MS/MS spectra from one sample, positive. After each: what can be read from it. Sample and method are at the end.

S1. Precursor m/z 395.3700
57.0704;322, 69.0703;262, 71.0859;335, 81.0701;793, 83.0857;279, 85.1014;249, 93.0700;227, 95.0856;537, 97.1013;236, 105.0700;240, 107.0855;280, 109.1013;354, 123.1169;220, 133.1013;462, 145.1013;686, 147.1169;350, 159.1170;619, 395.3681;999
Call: C29H47+; most likely C29H50O2 as [M+H-2H2O]+. No structure assigned. Likely class: Steroids and steroid derivatives. Eluted at 343 s.
Peaks: 395.3681 C29H47+ (precursor) | 159.1170 C12H15+ | 147.1169 C11H15+ | 145.1013 C11H13+ | 123.1169 C9H15+ | 109.1013 C8H13+ | 107.0855 C8H11+ | 105.0700 C8H9+ | 97.1013 C7H13+ | 95.0856 C7H11+ | 93.0700 C7H9+ | 85.1014 C6H13+ | 83.0857 C6H11+ | 81.0701 C6H9+ | 71.0859 C5H11+ | 69.0703 C5H9+ | 57.0704 C4H9+

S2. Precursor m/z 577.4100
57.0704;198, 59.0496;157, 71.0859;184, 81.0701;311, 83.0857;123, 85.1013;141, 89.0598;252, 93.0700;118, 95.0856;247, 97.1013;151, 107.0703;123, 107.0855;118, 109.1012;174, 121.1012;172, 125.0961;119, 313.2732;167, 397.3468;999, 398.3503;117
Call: C34H57O7+; most likely C34H56O7 as [M+H]+. No structure assigned. Likely class: Steroids and steroid derivatives. Eluted at 339 s.
Peaks: 397.3468 C28H45O+ (C6H12O6 lost) | 313.2732 C19H37O3+ | 109.1012 C8H13+ | 107.0855 C8H11+ | 107.0703 C4H11O3+ | 97.1013 C7H13+ | 95.0856 C7H11+ | 93.0700 C7H9+ | 85.1013 C6H13+ | 83.0857 C6H11+ | 81.0701 C6H9+ | 71.0859 C5H11+ | 59.0496 C3H7O+ | 57.0704 C4H9+

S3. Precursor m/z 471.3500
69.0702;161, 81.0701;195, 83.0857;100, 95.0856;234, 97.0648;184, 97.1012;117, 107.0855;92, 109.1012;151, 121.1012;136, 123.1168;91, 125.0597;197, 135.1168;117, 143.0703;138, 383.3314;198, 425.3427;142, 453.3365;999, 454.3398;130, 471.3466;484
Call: C30H47O4+; most likely C30H46O4 as [M+H]+. No structure assigned. Eluted at 338 s.
Peaks: 471.3466 C30H47O4+ (precursor) | 453.3365 C30H45O3+ (H2O lost) | 425.3427 C29H45O2+ (CH2O2 lost) | 383.3314 C27H43O+ (C3H4O3 lost) | 143.0703 C7H11O3+ | 135.1168 C10H15+ | 125.0597 C7H9O2+ | 123.1168 C9H15+ | 109.1012 C8H13+ | 107.0855 C8H11+ | 97.1012 C7H13+ | 97.0648 C6H9O+ | 95.0856 C7H11+ | 83.0857 C6H11+ | 81.0701 C6H9+ | 69.0702 C5H9+

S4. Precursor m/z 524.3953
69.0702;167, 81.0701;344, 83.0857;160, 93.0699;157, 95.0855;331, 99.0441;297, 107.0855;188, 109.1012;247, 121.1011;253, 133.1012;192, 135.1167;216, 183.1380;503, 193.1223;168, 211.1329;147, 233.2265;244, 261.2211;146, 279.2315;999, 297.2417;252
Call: Ion formula probably C30H54NO6+. Another ion of the same compound would help confirm this. Eluted at 338 s.
Peaks: 297.2417 C18H33O3+ | 279.2315 C18H31O2+ | 261.2211 C18H29O+ | 233.2265 C17H29+ | 211.1329 C12H19O3+ | 193.1223 C12H17O2+ | 183.1380 C11H19O2+ | 135.1167 C10H15+ | 109.1012 C8H13+ | 107.0855 C8H11+ | 99.0441 C5H7O2+ | 95.0855 C7H11+ | 93.0699 C7H9+ | 83.0857 C6H11+ | 81.0701 C6H9+ | 69.0702 C5H9+

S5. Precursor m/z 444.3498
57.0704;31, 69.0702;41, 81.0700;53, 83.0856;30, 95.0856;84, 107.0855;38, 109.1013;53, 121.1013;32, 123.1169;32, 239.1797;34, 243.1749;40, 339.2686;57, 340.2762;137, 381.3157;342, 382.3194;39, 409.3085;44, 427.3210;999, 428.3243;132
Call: Tentative formulas, best first: C28H46NO3+ (90% of fragment height). Assuming C28H46NO3+: main product ions: 427.3210 C28H43O3+, 409.3085 C28H41O2+, 381.3157 C27H41O+, 339.2686 C24H35O+, 109.1013 C8H13+, 95.0856 C7H11+, 81.0700 C6H9+, 69.0702 C5H9+. Eluted at 341 s.

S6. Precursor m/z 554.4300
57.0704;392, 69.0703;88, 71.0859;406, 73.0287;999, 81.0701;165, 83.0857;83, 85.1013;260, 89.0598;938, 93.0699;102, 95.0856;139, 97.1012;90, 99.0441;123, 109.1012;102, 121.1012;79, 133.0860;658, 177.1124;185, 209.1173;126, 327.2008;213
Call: C28H60NO9+; most likely C28H56O9 as [M+NH4]+. No structure assigned. This scan alone may not settle the call. Eluted at 339 s.
Peaks: 327.2008 C14H31O8+ | 209.1173 C12H17O3+ | 177.1124 C8H17O4+ | 109.1012 C8H13+ | 99.0441 C5H7O2+ | 97.1012 C7H13+ | 95.0856 C7H11+ | 93.0699 C7H9+ | 89.0598 C4H9O2+ | 85.1013 C6H13+ | 83.0857 C6H11+ | 81.0701 C6H9+ | 73.0287 C3H5O2+ | 71.0859 C5H11+ | 69.0703 C5H9+ | 57.0704 C4H9+
Structure candidates for C28H56O9 [M+NH4]+, most likely first: CCCCCCCCCCCCCC(=O)OCCOCCOCCOCCOCCOCCOCCO 0.18 | something else 0.82

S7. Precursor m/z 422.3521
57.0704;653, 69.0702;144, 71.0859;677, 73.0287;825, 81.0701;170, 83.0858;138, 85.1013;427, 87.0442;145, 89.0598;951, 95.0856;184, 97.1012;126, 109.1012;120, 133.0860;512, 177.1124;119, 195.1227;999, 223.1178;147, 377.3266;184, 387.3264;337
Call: By mass alone: 109.1012 C8H13+, 97.1012 C7H13+, 95.0856 C7H11+, 89.0598 C4H9O2+, 87.0442 C4H7O2+, 85.1013 C6H13+, 83.0858 C6H11+, 81.0701 C6H9+, 73.0287 C3H5O2+, 71.0859 C5H11+, 69.0702 C5H9+, 57.0704 C4H9+. Eluted at 341 s.

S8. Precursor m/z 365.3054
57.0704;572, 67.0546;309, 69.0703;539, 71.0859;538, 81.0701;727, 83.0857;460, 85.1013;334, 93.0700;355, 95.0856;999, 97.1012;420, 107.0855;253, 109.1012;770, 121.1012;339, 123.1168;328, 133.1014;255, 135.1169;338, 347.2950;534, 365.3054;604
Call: Tentatively the lipid MG 20:2 (C23H42O4, [M+H-H2O]+). Eluted at 338 s.
Peaks: 365.3054 C23H41O3+ (precursor) | 347.2950 C23H39O2+ (H2O lost) | 135.1169 C10H15+ | 123.1168 C9H15+ | 109.1012 C8H13+ | 107.0855 C8H11+ | 97.1012 C7H13+ | 95.0856 C7H11+ | 93.0700 C7H9+ | 85.1013 C6H13+ | 83.0857 C6H11+ | 81.0701 C6H9+ | 71.0859 C5H11+ | 69.0703 C5H9+ | 67.0546 C5H7+ | 57.0704 C4H9+

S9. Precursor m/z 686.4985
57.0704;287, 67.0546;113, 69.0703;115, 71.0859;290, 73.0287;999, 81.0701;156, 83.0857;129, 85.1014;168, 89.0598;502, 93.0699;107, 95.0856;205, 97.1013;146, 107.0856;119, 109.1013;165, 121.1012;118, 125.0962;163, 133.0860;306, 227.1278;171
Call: By mass alone: 109.1013 C8H13+, 107.0856 C8H11+, 97.1013 C7H13+, 95.0856 C7H11+, 93.0699 C7H9+, 89.0598 C4H9O2+, 85.1014 C6H13+, 83.0857 C6H11+, 81.0701 C6H9+, 73.0287 C3H5O2+, 71.0859 C5H11+, 69.0703 C5H9+, 67.0546 C5H7+, 57.0704 C4H9+. Eluted at 338 s.

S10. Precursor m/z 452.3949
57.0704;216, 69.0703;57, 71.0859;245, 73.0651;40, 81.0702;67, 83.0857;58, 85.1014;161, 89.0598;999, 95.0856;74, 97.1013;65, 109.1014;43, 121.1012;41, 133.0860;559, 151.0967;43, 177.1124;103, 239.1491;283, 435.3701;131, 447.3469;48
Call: [M+NH4]+ of C24H50O6; a weak lead is CCCCCCCCCCCCCCOCCOCCOCCOCCOCCO or something close to it. Likely class: Organooxygen compounds. Eluted at 343 s.
Peaks: 435.3701 C24H51O6+ (NH3 lost) | 239.1491 C10H23O6+ | 151.0967 C6H15O4+ | 109.1014 C8H13+ | 97.1013 C7H13+ | 95.0856 C7H11+ | 85.1014 C6H13+ | 83.0857 C6H11+ | 81.0702 C6H9+ | 73.0651 C4H9O+ | 71.0859 C5H11+ | 69.0703 C5H9+ | 57.0704 C4H9+
Structure candidates for C24H50O6 [M+NH4]+, most likely first: CCCCCCCCCCCCCCOCCOCCOCCOCCOCCO 0.54 | something else 0.46

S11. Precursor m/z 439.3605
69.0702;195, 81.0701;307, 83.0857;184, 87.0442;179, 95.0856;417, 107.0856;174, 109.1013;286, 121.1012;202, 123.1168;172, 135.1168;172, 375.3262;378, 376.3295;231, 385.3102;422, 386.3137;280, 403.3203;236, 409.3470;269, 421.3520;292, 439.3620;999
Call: Precursor loses H2O to 421.3520. By mass alone: 135.1168 C10H15+, 123.1168 C9H15+, 109.1013 C8H13+, 107.0856 C8H11+, 95.0856 C7H11+, 87.0442 C4H7O2+, 83.0857 C6H11+, 81.0701 C6H9+, 69.0702 C5H9+. Tentative formulas, best first: C30H47O2+ (79% of fragment height). Eluted at 344 s.

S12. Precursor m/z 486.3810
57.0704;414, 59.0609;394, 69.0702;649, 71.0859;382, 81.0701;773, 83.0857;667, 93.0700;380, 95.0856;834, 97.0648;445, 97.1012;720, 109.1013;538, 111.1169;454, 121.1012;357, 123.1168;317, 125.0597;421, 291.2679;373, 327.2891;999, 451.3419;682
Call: Ion formula probably C27H52NO6+. Eluted at 339 s.
Peaks: 451.3419 C27H47O5+ (H2O + NH3 lost) | 327.2891 C20H39O3+ (C7H13NO3 lost) | 291.2679 C20H35O+ (C7H17NO5 lost) | 125.0597 C7H9O2+ | 123.1168 C9H15+ | 111.1169 C8H15+ | 109.1013 C8H13+ | 97.1012 C7H13+ | 97.0648 C6H9O+ | 95.0856 C7H11+ | 93.0700 C7H9+ | 83.0857 C6H11+ | 81.0701 C6H9+ | 71.0859 C5H11+ | 69.0702 C5H9+ | 57.0704 C4H9+

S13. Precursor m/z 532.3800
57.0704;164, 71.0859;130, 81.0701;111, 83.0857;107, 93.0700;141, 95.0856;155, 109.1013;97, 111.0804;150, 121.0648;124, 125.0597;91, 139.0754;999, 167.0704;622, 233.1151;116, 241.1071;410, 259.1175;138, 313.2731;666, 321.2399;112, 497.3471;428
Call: Ion formula probably C28H54NO8+. Eluted at 340 s.
Peaks: 497.3471 C28H49O7+ (H2O + NH3 lost) | 313.2731 C19H37O3+ | 259.1175 C12H19O6+ | 241.1071 C12H17O5+ | 167.0704 C9H11O3+ | 139.0754 C8H11O2+ | 125.0597 C7H9O2+ | 121.0648 C8H9O+ | 111.0804 C7H11O+ | 109.1013 C8H13+ | 95.0856 C7H11+ | 93.0700 C7H9+ | 83.0857 C6H11+ | 81.0701 C6H9+ | 71.0859 C5H11+ | 57.0704 C4H9+

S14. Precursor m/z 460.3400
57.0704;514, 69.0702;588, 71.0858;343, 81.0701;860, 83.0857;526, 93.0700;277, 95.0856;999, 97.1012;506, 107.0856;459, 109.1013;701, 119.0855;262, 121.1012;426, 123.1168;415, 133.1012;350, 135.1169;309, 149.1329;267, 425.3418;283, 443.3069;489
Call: Ion formula probably C26H47NNaO4+. Another ion of the same compound would help confirm this. Eluted at 340 s.
Peaks: 149.1329 C11H17+ | 135.1169 C10H15+ | 123.1168 C9H15+ | 119.0855 C9H11+ | 109.1013 C8H13+ | 107.0856 C8H11+ | 97.1012 C7H13+ | 95.0856 C7H11+ | 93.0700 C7H9+ | 83.0857 C6H11+ | 81.0701 C6H9+ | 71.0858 C5H11+ | 69.0702 C5H9+ | 57.0704 C4H9+

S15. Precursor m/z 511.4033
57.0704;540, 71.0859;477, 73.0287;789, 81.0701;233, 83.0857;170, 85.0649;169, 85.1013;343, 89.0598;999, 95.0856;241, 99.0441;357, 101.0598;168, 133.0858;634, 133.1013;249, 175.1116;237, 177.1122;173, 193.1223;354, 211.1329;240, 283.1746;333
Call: By mass alone: 95.0856 C7H11+, 89.0598 C4H9O2+, 85.1013 C6H13+, 83.0857 C6H11+, 81.0701 C6H9+, 73.0287 C3H5O2+, 71.0859 C5H11+, 57.0704 C4H9+. Tentative formulas, best first: C30H55O6+ (95% of fragment height). Eluted at 340 s.

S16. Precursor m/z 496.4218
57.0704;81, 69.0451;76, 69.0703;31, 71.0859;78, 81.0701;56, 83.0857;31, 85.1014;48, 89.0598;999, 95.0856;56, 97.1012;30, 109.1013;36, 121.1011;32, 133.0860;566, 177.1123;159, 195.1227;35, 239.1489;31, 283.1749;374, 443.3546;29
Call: C26H58NO7+; most likely C26H54O7 as [M+NH4]+. No structure assigned. Eluted at 342 s.
Peaks: 283.1749 C12H27O7+ | 95.0856 C7H11+ | 85.1014 C6H13+ | 81.0701 C6H9+ | 71.0859 C5H11+ | 57.0704 C4H9+
Structure candidates for C26H54O7 [M+NH4]+, most likely first: 3,6,9,12,15,18-Hexaoxadotriacontan-1-ol, CCCCCCCCCCCCCCOCCOCCOCCOCCOCCOCCO 0.30 | CCCCCCCCCCCCC(C)OCCOCCOCCOCCOCCOCCO (in silico) 0.07 | something else 0.63

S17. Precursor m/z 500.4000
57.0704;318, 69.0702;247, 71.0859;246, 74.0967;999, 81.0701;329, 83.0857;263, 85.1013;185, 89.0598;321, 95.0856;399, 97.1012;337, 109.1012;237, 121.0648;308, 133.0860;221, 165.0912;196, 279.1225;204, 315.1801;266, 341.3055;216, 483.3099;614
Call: By mass alone: 109.1012 C8H13+, 97.1012 C7H13+, 95.0856 C7H11+, 89.0598 C4H9O2+, 85.1013 C6H13+, 83.0857 C6H11+, 81.0701 C6H9+, 74.0967 C4H12N+, 71.0859 C5H11+, 69.0702 C5H9+, 57.0704 C4H9+. Eluted at 341 s.

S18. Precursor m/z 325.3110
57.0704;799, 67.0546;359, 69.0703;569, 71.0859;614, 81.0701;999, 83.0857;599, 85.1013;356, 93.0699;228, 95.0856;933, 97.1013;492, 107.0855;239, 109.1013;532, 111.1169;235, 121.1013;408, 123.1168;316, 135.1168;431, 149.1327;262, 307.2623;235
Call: Likely the lipid FA 21:1 (C21H40O2, [M+H]+). Eluted at 341 s.
Peaks: 149.1327 C11H17+ (C10H24O2 lost) | 135.1168 C10H15+ (C11H26O2 lost) | 123.1168 C9H15+ | 111.1169 C8H15+ | 109.1013 C8H13+ | 107.0855 C8H11+ | 97.1013 C7H13+ | 95.0856 C7H11+ | 93.0699 C7H9+ | 85.1013 C6H13+ | 83.0857 C6H11+ | 81.0701 C6H9+ | 71.0859 C5H11+ | 69.0703 C5H9+ | 67.0546 C5H7+ | 57.0704 C4H9+

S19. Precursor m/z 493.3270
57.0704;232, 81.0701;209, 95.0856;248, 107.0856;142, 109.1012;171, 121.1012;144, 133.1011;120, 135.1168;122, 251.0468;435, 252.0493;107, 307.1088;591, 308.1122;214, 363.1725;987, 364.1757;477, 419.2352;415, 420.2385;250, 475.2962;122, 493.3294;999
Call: Ion formula probably C30H46NaO4+. Much of the strong signal is not assigned to this ion. Eluted at 343 s.

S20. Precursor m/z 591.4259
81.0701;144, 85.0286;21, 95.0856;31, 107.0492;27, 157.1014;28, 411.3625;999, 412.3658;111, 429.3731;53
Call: [M+H]+ of C35H58O7; a weak lead is CCC(CCC(C)C1CCC2C3C(=O)C=C4CC(OC5OC(CO)C(O)C(O)C5O)CCC4(C)C3CCC12C)C(C)C or something close to it. Likely class: Steroids and steroid derivatives. Eluted at 343 s.
Peaks: 429.3731 C29H49O2+ (C6H10O5 lost) | 411.3625 C29H47O+ (C6H12O6 lost) | 81.0701 C6H9+
Structure candidates for C35H58O7 [M+H]+, most likely first: CCC(CCC(C)C1CCC2C3C(=O)C=C4CC(OC5OC(CO)C(O)C(O)C5O)CCC4(C)C3CCC12C)C(C)C 0.67 | something else 0.33

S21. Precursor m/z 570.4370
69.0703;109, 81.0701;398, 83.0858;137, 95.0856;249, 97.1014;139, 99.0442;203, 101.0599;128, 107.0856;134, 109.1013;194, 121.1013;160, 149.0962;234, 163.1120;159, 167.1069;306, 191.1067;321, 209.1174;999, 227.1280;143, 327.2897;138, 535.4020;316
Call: Ion formula probably C32H60NO7+. Another ion of the same compound would help confirm this. Eluted at 343 s.
Peaks: 535.4020 C32H55O6+ (H2O + NH3 lost) | 327.2897 C20H39O3+ | 227.1280 C12H19O4+ | 209.1174 C12H17O3+ | 191.1067 C12H15O2+ | 167.1069 C10H15O2+ | 163.1120 C11H15O+ | 149.0962 C10H13O+ | 109.1013 C8H13+ | 107.0856 C8H11+ | 101.0599 C5H9O2+ | 99.0442 C5H7O2+ | 97.1014 C7H13+ | 95.0856 C7H11+ | 83.0858 C6H11+ | 81.0701 C6H9+ | 69.0703 C5H9+

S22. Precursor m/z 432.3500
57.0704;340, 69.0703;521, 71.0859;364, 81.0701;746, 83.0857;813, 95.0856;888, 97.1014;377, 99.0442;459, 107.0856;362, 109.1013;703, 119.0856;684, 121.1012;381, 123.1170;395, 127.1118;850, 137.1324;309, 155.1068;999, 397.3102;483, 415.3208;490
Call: Tentative formulas, best first: C24H50NO3S+ (90% of fragment height); C27H46NO3+ (100% of fragment height). Assuming C24H50NO3S+: peaks explained: 155.1068 C9H15O2+, 137.1324 C10H17+, 127.1118 C8H15O+, 123.1170 C9H15+, 119.0856 C9H11+, 109.1013 C8H13+, 107.0856 C8H11+, 99.0442 C5H7O2+, 97.1014 C7H13+, 95.0856 C7H11+, 83.0857 C6H11+, 81.0701 C6H9+, 71.0859 C5H11+, 69.0703 C5H9+, 57.0704 C4H9+. Eluted at 339 s.

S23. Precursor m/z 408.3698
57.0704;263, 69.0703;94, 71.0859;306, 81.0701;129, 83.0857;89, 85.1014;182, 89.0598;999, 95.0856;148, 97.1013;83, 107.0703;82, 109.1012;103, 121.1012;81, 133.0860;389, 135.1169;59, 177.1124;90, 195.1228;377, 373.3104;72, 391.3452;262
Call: [M+NH4]+ of C22H46O5; a weak lead is 2-[2-[2-(2-tetradecoxyethoxy)ethoxy]ethoxy]ethanol, CCCCCCCCCCCCCCOCCOCCOCCOCCO or something close to it. Likely class: Organooxygen compounds. Eluted at 344 s.
Peaks: 391.3452 C22H47O5+ (NH3 lost) | 195.1228 C8H19O5+ | 135.1169 C10H15+ | 109.1012 C8H13+ | 107.0703 C4H11O3+ | 97.1013 C7H13+ | 95.0856 C7H11+ | 85.1014 C6H13+ | 83.0857 C6H11+ | 81.0701 C6H9+ | 71.0859 C5H11+ | 69.0703 C5H9+ | 57.0704 C4H9+
Structure candidates for C22H46O5 [M+NH4]+, most likely first: 2-[2-[2-(2-tetradecoxyethoxy)ethoxy]ethoxy]ethanol, CCCCCCCCCCCCCCOCCOCCOCCOCCO 0.66 | something else 0.34

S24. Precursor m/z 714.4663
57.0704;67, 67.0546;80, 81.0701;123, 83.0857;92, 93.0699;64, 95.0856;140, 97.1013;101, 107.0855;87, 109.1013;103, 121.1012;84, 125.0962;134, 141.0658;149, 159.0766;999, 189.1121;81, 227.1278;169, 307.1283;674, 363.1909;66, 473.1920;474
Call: Likely Antioxidant 697, CC(C)(C)c1cc(CCC(=O)OCCNC(=O)C(=O)NCCOC(=O)CCc2cc(C(C)(C)C)c(O)c(C(C)(C)C)c2)cc(C(C)(C)C)c1O (C40H60N2O8, [M+NH4]+). Likely class: Carboxylic acids and derivatives. This scan alone may not settle the call. Eluted at 338 s.
Peaks: 473.1920 C24H29N2O8+ | 363.1909 C19H27N2O5+ | 307.1283 C15H19N2O5+ | 227.1278 C12H19O4+ | 189.1121 C9H17O4+ | 159.0766 C6H11N2O3+ | 141.0658 C6H9N2O2+ | 109.1013 C8H13+ | 107.0855 C8H11+ | 97.1013 C7H13+ | 95.0856 C7H11+ | 93.0699 C7H9+ | 83.0857 C6H11+ | 81.0701 C6H9+ | 67.0546 C5H7+ | 57.0704 C4H9+
Structure candidates for C40H60N2O8 [M+NH4]+, most likely first: Antioxidant 697, CC(C)(C)c1cc(CCC(=O)OCCNC(=O)C(=O)NCCOC(=O)CCc2cc(C(C)(C)C)c(O)c(C(C)(C)C)c2)cc(C(C)(C)C)c1O 0.78 | something else 0.22

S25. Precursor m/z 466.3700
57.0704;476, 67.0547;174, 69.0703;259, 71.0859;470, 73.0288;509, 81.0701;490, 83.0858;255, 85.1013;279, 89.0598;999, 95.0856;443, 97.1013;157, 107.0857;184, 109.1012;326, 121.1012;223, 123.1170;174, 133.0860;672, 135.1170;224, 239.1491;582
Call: By mass alone: 135.1170 C10H15+, 123.1170 C9H15+, 109.1012 C8H13+, 107.0857 C8H11+, 97.1013 C7H13+, 95.0856 C7H11+, 89.0598 C4H9O2+, 85.1013 C6H13+, 83.0858 C6H11+, 81.0701 C6H9+, 73.0288 C3H5O2+, 71.0859 C5H11+, 69.0703 C5H9+, 67.0547 C5H7+, 57.0704 C4H9+. Eluted at 344 s.

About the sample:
Sample origin: Homo sapiens
Mass spectrometer: Q Exactive
Method: C18 positive ESI, Q Exactive
Material: nasal cavity
Extract: ethanol-water (9:1)
Clinical group: healthy
Data set: Amerindians UrbanizationGradient
